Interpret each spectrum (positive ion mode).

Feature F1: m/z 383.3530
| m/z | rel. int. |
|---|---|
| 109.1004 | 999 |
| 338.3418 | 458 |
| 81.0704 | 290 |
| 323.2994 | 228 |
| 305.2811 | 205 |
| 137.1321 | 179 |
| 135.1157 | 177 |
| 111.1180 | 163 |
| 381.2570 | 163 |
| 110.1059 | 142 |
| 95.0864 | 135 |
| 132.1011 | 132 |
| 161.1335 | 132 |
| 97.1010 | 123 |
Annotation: Tentative composition C24H47O3+. Retention 7.8 min.

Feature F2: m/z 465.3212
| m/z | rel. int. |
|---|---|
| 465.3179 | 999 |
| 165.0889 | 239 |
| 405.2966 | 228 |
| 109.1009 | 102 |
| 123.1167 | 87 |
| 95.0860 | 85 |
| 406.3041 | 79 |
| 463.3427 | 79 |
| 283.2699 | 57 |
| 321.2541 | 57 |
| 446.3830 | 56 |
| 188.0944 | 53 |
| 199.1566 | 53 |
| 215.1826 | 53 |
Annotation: Tentative composition C25H46NaO6+. This scan alone may not settle the call. Retention 7.8 min.

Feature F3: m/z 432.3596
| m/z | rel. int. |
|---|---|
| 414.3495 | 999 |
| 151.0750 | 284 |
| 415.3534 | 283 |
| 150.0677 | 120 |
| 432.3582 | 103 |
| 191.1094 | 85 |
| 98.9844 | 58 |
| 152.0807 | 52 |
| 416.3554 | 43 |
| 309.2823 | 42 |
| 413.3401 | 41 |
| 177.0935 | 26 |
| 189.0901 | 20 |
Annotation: Tentative composition C26H46N3O2+. This scan alone may not settle the call. Retention 7.8 min.
Peak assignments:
  432.3582 precursor
  414.3495 C26H44N3O+
  151.0750 C9H11O2+
  150.0677 C9H10O2+•

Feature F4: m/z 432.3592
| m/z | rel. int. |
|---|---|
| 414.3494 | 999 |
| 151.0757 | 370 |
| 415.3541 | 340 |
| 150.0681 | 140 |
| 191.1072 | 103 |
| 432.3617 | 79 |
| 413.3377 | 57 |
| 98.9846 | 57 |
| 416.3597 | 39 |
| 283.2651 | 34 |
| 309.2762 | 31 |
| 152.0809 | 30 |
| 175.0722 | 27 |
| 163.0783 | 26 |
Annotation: Tentative composition C26H46N3O2+. This scan alone may not settle the call. Retention 7.9 min.
Peak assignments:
  432.3617 precursor
  414.3494 C26H44N3O+
  191.1072 C12H15O2+
  151.0757 C9H11O2+
  150.0681 C9H10O2+•

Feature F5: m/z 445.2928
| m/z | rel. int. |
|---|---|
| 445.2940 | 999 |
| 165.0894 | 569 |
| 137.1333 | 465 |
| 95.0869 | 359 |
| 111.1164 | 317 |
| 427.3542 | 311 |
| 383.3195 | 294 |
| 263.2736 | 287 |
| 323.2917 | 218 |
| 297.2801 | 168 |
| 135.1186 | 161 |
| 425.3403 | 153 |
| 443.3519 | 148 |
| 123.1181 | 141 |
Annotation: Tentative composition C27H41O5+. This spectrum alone may not be enough to confirm it. Retention 7.9 min.

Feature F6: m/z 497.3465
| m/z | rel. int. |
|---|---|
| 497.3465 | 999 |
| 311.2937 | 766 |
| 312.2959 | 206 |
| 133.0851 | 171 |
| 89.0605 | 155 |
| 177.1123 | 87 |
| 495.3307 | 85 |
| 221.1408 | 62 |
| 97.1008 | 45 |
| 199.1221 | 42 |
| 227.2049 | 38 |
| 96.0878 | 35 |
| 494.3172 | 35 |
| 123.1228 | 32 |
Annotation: Tentative composition C26H50NaO7+. Retention 7.9 min.
Peak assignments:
  497.3465 precursor
  311.2937 C20H39O2+
  97.1008 C7H13+

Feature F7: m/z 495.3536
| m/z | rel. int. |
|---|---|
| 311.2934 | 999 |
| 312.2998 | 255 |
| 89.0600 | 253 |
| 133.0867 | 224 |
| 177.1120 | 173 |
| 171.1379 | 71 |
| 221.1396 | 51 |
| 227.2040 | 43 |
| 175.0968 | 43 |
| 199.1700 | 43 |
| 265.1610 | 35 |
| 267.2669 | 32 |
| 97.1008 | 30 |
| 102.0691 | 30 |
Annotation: Tentative composition C24H52N2O6P+. This scan alone may not settle the call. Retention 7.9 min.
Peak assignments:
  311.2934 C20H39O2+
  199.1700 C12H23O2+
  171.1379 C10H19O2+

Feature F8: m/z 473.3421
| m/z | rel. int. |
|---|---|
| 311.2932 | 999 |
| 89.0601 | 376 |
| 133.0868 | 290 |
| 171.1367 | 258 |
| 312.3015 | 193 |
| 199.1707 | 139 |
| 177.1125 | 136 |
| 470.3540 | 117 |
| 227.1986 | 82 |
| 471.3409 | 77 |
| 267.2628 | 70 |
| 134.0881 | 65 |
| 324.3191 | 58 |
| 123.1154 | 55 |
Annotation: [M+Na]+ of C31H46O2; probably Phylloquinone, CC(=CCC1=C(C)C(=O)c2ccccc2C1=O)CCCC(C)CCCC(C)CCCC(C)C or a near isomer. This scan alone may not settle the call. Retention 7.9 min.
Ranked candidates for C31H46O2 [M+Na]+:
  0.41 Phylloquinone, CC(=CCC1=C(C)C(=O)c2ccccc2C1=O)CCCC(C)CCCC(C)CCCC(C)C
  0.59 other
Peak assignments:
  311.2932 C20H39O2+

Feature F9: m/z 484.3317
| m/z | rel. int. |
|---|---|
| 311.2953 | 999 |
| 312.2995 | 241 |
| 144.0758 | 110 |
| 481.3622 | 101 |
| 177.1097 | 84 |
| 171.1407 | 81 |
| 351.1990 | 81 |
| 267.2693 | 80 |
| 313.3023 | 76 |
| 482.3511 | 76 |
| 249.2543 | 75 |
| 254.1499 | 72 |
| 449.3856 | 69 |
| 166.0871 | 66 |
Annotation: Low-mass fragments fit 166.0871 C9H12NO2+, 144.0758 C5H10N3O2+. Retention 7.9 min.

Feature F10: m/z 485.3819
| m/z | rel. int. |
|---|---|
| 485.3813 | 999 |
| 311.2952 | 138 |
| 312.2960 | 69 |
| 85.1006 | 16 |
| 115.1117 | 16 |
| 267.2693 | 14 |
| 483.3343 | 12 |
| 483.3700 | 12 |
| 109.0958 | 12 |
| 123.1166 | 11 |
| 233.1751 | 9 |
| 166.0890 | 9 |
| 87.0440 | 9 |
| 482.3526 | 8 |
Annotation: Tentative composition C28H53O6+. This scan alone may not settle the call. Retention 7.9 min.
Ranked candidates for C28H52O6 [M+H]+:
  0.15 C=C(C)C(=O)OCCOCCOCCOC(=O)CCCCCCCCCCCCCCCCC
  0.85 other
Peak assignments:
  485.3813 precursor
  311.2952 C20H39O2+
  267.2693 C18H35O+
  233.1751 C12H25O4+
  123.1166 C9H15+
  115.1117 C7H15O+
  87.0440 C4H7O2+
  85.1006 C6H13+

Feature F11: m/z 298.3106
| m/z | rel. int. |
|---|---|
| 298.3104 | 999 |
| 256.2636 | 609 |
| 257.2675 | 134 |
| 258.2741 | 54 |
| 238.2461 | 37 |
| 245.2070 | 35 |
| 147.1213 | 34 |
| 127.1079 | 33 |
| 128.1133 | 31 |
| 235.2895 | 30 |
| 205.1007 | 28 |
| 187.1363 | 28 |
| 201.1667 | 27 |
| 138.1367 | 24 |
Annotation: C19H40NO+; most likely C19H39NO as [M+H]+. No structure assigned. This scan alone may not settle the call. Retention 7.9 min.
Ranked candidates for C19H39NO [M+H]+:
  0.20 Hexadecanoic acid propylamide, CCCCCCCCCCCCCCCC(=O)NCCC
  0.10 N,N-dimethylheptadecanamide, CCCCCCCCCCCCCCCCC(=O)N(C)C
  0.70 other
Peak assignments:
  298.3104 precursor
  256.2636 C16H34NO+

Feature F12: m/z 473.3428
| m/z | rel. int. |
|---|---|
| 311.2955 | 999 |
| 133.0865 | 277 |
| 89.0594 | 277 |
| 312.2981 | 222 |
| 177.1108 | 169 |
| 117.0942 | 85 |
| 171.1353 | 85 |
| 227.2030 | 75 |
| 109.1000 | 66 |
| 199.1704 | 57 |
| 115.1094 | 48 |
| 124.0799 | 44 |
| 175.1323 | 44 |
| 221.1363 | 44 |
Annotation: Low-mass fragments fit 133.0865 C6H13O3+, 89.0594 C4H9O2+. Commonly read as 133.0865 (polyethylene glycol unit), 89.0594 (polyethylene glycol unit), though other structures fit. Retention 7.9 min.

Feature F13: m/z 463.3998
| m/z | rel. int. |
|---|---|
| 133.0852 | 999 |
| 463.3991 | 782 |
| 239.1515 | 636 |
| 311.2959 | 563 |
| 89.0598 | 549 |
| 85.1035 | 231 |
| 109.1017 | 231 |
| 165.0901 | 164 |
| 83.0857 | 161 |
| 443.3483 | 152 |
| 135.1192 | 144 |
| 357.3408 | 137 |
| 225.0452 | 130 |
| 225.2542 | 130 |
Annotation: C26H55O6+; most likely C26H54O6 as [M+H]+. No structure assigned. Retention 8.0 min.

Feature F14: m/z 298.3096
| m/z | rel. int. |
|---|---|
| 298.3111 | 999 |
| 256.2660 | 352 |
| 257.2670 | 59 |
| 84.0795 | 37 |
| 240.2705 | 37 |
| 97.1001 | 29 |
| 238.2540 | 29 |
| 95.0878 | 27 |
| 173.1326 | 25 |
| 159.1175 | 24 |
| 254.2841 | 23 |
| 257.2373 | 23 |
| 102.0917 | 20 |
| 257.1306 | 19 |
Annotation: Composition C19H40NO+; not identified further. This scan alone may not settle the call. Retention 8.0 min.

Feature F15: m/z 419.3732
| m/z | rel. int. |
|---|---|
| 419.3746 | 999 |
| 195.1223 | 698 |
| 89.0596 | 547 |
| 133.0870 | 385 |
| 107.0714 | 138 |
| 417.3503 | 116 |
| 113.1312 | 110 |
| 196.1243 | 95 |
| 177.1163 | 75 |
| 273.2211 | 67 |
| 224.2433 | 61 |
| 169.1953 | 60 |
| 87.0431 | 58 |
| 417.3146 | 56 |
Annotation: C24H51O5+; most likely C24H50O5 as [M+H]+. No structure assigned. Retention 8.0 min.
Ranked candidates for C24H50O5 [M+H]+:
  0.38 2-[2-[2-(2-hexadecoxyethoxy)ethoxy]ethoxy]ethanol, CCCCCCCCCCCCCCCCOCCOCCOCCOCCO
  0.03 2-[2-[2-(2-hexadecan-6-yloxyethoxy)ethoxy]ethoxy]ethanol, CCCCCCCCCCC(CCCCC)OCCOCCOCCOCCO
  0.03 1-[2-[2-[2-(2-octoxyethoxy)ethoxy]ethoxy]ethoxy]octane, CCCCCCCCOCCOCCOCCOCCOCCCCCCCC
  0.56 other
Peak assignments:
  419.3746 precursor
  195.1223 C8H19O5+
  169.1953 C12H25+
  87.0431 C4H7O2+

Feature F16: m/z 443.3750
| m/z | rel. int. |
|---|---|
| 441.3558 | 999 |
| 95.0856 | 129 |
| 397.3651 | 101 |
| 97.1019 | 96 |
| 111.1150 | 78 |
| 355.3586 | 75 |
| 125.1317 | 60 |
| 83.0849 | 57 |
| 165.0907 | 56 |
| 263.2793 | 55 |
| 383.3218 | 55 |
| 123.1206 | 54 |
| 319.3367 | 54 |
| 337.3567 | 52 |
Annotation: Low-mass fragments fit 125.1317 C9H17+, 97.1019 C7H13+, 95.0856 C7H11+, 83.0849 C6H11+. Formula candidates: C26H51O5+ 0.44. Retention 8.0 min.

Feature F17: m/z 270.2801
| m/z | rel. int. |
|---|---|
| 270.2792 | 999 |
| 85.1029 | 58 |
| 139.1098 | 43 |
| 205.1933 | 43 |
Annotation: Composition C17H36NO+; not identified further. This scan alone may not settle the call. Retention 8.0 min.

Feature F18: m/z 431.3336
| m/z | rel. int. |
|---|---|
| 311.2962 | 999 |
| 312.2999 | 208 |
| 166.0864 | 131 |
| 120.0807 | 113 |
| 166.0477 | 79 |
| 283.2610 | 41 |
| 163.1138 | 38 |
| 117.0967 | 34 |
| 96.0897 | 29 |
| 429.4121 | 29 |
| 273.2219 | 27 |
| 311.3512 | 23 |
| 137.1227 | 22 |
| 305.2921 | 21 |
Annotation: Low-mass fragments fit 120.0807 C8H10N+. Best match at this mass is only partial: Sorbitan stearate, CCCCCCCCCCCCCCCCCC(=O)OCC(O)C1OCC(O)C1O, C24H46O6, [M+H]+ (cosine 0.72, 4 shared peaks). Retention 8.0 min.

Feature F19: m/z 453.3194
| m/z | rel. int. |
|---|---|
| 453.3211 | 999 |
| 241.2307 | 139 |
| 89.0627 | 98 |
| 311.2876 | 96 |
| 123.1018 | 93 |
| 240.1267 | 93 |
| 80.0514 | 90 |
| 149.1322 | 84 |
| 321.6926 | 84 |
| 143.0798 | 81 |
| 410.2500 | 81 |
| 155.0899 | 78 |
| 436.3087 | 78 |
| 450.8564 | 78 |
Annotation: Tentative composition C26H45O6+. This scan alone may not settle the call. Retention 8.1 min.

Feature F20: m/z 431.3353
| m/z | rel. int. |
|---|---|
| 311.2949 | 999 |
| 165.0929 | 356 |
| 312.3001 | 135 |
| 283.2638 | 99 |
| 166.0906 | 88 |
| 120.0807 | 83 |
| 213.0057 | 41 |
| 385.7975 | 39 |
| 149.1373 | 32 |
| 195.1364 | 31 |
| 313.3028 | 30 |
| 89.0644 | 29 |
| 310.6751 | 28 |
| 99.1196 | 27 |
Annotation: Tentative composition C24H47O6+. This scan alone may not settle the call. Retention 8.1 min.
Peak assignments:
  311.2949 C20H39O2+
  283.2638 C18H35O2+

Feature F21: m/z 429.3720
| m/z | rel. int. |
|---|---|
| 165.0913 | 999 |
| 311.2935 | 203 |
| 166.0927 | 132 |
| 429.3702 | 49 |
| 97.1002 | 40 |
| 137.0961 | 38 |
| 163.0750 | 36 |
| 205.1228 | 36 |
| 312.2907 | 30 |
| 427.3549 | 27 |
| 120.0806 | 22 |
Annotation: C29H49O2+; most likely C29H48O2 as [M+H]+. No structure assigned. Retention 8.1 min.
Ranked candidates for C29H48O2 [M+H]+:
  0.19 Cc1c(C)c2c(c(C)c1O)CCC(C)(C=CCC(C)CCCC(C)CCCC(C)C)O2
  0.05 Cc1c(C)c2c(c(C)c1O)CCC(C)(CCCC(C)CCCC(C)CCC1CC1C)O2
  0.04 C=C(C)C(CCC(C)CCCC(C)C)CCC1(C)CCc2c(C)c(O)c(C)c(C)c2O1
  0.03 CCCCCCCCCCCCCC=CCC1(C)CCc2c(C)c(O)c(C)c(C)c2O1
  0.69 other
Peak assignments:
  429.3702 precursor
  311.2935 C20H39O2+
  165.0913 C10H13O2+
  97.1002 C7H13+

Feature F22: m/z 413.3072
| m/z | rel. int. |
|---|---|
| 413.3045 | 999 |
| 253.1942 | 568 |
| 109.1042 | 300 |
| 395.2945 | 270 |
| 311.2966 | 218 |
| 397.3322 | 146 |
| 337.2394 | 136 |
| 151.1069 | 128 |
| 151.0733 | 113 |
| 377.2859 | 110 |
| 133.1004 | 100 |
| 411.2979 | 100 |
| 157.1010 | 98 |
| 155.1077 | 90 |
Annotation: Composition C27H41O3+; not identified further. This scan alone may not settle the call. Retention 8.1 min.

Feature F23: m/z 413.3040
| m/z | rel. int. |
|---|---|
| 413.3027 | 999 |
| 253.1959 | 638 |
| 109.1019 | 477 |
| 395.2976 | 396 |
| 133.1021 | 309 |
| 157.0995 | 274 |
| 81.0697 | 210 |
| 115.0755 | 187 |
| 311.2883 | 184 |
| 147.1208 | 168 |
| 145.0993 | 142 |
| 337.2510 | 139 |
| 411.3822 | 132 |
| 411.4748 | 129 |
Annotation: Composition C27H41O3+; not identified further. Retention 8.1 min.

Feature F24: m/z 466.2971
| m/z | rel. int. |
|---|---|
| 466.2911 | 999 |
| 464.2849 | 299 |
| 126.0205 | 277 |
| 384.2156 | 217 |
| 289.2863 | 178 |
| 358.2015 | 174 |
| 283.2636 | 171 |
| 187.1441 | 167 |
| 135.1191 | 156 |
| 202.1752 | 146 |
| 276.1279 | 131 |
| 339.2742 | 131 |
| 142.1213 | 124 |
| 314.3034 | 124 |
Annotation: Unassigned. Retention 8.1 min.

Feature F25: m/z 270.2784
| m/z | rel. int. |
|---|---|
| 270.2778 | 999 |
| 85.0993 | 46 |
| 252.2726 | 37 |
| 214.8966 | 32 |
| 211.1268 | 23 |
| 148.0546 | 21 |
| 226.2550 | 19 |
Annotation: Tentative composition C17H36NO+. Retention 8.1 min.

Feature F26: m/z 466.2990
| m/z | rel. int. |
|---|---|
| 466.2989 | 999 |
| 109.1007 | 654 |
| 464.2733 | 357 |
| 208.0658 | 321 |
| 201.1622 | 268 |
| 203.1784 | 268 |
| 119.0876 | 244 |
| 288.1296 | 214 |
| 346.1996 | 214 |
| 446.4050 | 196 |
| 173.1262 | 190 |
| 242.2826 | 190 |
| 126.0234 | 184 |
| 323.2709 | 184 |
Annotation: Tentative composition C26H44NO4S+. This scan alone may not settle the call. Retention 8.1 min.

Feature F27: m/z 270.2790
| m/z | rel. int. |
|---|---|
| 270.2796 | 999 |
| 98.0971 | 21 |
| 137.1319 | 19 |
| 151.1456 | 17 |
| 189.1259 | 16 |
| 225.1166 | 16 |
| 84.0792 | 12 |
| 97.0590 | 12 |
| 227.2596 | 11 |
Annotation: Tentative composition C17H36NO+. Retention 8.1 min.

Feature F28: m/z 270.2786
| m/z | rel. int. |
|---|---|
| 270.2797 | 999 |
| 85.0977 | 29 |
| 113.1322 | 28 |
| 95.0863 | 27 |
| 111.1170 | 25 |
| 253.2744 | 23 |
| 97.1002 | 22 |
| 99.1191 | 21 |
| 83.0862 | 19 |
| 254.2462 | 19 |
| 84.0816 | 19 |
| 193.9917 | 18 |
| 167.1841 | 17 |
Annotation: Tentative composition C17H36NO+. Retention 8.1 min.
Ranked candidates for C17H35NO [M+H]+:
  0.16 1-deoxymethyl-3-dehydrosphinganine, CCCCCCCCCCCCCCCC(=O)CN
  0.84 other
Peak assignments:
  270.2797 precursor
  254.2462 C16H32NO+
  113.1322 C8H17+
  111.1170 C8H15+
  97.1002 C7H13+
  95.0863 C7H11+
  84.0816 C5H10N+
  83.0862 C6H11+

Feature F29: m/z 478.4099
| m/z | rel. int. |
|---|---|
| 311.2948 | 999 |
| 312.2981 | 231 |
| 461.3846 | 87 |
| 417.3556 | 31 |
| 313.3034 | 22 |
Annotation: Composition C26H56NO6+; not identified further. Some main peaks are unassigned, so the spectrum may be mixed. Retention 8.2 min.

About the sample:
Organism: Homo sapiens
MS platform: maXis impact HD
Material: stool (fecal swab)
Extract: 90% ethanol-water
Method: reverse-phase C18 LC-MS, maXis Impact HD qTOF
Data set: American Gut Phase 1 - Metabolomics
Keywords: human, stool, fecal, metabolome
MassIVE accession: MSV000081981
